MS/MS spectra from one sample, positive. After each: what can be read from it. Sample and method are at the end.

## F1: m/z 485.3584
- DOMINANT, > 50 %: 102.092 [C5H12NO+]; 485.358 [C26H49N2O6+ precursor]
- MINOR, 5–20 %: 103.095; 123.117 [C9H15+]; 128.107 [C7H14NO+]; 184.170 [C11H22NO+ from *C1CC(C)(C)N(CCO)C(C)(C)C1]; 302.196 [C15H28NO5+ from *OC(=O)CCC(=O)OC1CC(C)(C)N(CCO)C(C)(C)C1]
- TRACE, ≤ 5 %: 81.070; 84.081 [C5H10N+ tetrahydropyridinium (piperidine type)]; 185.174; 303.199; 424.306
What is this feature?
[M+H]+ of C26H48N2O6, probably CC1(C)CC(OC(=O)CCC(=O)OC2CC(C)(C)N(CCO)C(C)(C)C2)CC(C)(C)N1CCO. Class: Piperidines. (p = 0.72). Elutes at 91 s.
Candidates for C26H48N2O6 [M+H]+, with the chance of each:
  CC1(C)CC(OC(=O)CCC(=O)OC2CC(C)(C)N(CCO)C(C)(C)C2)CC(C)(C)N1CCO: 0.72
  CCON1C(C)(C)CC(OC(=O)CCC(=O)OC2CC(C)(C)N(OCC)C(C)(C)C2)CC1(C)C: 0.04
  none of these: 0.24

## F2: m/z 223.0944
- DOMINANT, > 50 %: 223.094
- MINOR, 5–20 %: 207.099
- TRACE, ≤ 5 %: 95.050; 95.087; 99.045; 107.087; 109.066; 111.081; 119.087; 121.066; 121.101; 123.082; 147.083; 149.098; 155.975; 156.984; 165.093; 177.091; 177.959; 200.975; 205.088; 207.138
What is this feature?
C10H16NaO4+; most likely C10H16O4 as [M+Na]+. No structure assigned. Elutes at 89 s.

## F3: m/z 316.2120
- DOMINANT, > 50 %: 216.123 [C10H18NO4+]; 316.211 [C16H30NO5+ precursor]
- MAJOR, 20–50 %: 176.092 [C7H14NO4+]
- MINOR, 5–20 %: 87.045 [C4H7O2+]; 115.039 [C5H7O3+]; 123.117 [C9H15+]; 159.065 [C7H11O4+]; 217.126
- TRACE, ≤ 5 %: 81.070; 84.081 [C5H10N+]; 85.065 [C5H9O+]; 99.044 [C5H7O2+]; 102.092 [C5H12NO+]; 116.107; 139.039; 144.066; 149.060 [C9H9O2+]; 150.063; 160.068; 175.097 [C8H15O4+]; 177.095; 184.169
Which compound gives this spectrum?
Tentatively COC(=O)CCC(=O)OCCN1C(C)(C)CC(O)CC1(C)C (C16H29NO5, [M+H]+). (p = 0.63). Elutes at 92 s.
Candidates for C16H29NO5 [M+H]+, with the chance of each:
  COC(=O)CCC(=O)OCCN1C(C)(C)CC(O)CC1(C)C: 0.63
  C=C(CC(=O)OC)OOCCN1C(C)(C)CC(O)CC1(C)C: 0.06
  COC(=O)CCC(=O)OCCN1C(C)(C)CCC(O)C1(C)C: 0.03
  none of these: 0.28

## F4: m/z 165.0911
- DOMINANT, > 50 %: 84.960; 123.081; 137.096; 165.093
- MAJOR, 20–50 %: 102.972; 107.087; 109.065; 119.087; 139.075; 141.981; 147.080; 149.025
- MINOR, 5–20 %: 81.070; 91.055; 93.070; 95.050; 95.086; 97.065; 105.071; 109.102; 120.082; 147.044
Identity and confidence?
Losses from the precursor: H2O to 147.080, CO to 137.096. Low-mass fragments fit 109.102 C8H13+, 109.065 C7H9O+, 97.065 C6H9O+, 95.086 C7H11+, 95.050 C6H7O+, 93.070 C7H9+, 91.055 C7H7+, 81.070 C6H9+. Elutes at 98 s.

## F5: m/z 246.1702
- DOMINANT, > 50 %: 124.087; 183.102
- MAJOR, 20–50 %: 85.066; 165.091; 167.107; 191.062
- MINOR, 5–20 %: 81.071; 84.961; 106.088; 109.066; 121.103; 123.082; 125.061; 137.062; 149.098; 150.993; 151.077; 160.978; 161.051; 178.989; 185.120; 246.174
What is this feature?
Best ion formula, uncertain: C12H24NO4+. Elutes at 89 s.

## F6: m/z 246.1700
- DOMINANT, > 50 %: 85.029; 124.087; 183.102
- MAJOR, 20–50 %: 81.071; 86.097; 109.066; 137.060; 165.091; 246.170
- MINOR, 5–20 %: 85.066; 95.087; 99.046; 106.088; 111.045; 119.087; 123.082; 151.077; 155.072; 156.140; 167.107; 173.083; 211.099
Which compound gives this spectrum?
Ion formula C12H24NO4+; adduct and structure open. A better scan would help confirm this. Elutes at 95 s.

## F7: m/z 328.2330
- DOMINANT, > 50 %: 89.060 [C4H9O2+]; 133.086 [C6H13O3+]; 283.175 [C12H27O7+ loss of C2H7N]
- MAJOR, 20–50 %: 177.112 [C8H17O4+]
- MINOR, 5–20 %: 284.178; 328.233 [C14H34NO7+ precursor]
- TRACE, ≤ 5 %: 87.045; 90.063; 107.071; 134.089; 151.097; 178.115; 195.123 [C8H19O5+]; 200.102; 221.138; 239.149 [C10H23O6+ loss of C4H11NO]; 285.181
What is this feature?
Tentatively CCOCCOCCOCCOCCOCCOCCO (C14H30O7, [M+NH4]+). Class: Organooxygen compounds. (p = 0.62). Elutes at 92 s.
Candidates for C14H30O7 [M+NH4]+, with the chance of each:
  CCOCCOCCOCCOCCOCCOCCO: 0.62
  none of these: 0.38

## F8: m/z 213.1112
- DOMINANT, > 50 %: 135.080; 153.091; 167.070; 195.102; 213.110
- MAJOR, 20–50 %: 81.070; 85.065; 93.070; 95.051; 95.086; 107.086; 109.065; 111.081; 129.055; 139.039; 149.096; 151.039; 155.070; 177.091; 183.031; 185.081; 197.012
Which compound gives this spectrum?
Losses from the precursor: H2O to 195.102, C2H6O to 167.070, C2H4O2 to 153.091, CH2O2 + H2O to 149.096. Low-mass fragments fit 155.070 C8H11O3+, 129.055 C6H9O3+, 111.081 C7H11O+, 109.065 C7H9O+, 107.086 C8H11+, 95.086 C7H11+, 93.070 C7H9+, 85.065 C5H9O+, 81.070 C6H9+. Elutes at 99 s.

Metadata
Source given for the study: environmental samples
Mass spectrometer: Q-Exactive
Preparation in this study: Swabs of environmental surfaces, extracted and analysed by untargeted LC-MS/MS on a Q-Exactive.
Setting: human habitat
Material: environmental swab
Data set: MS Human Habitat Group 2
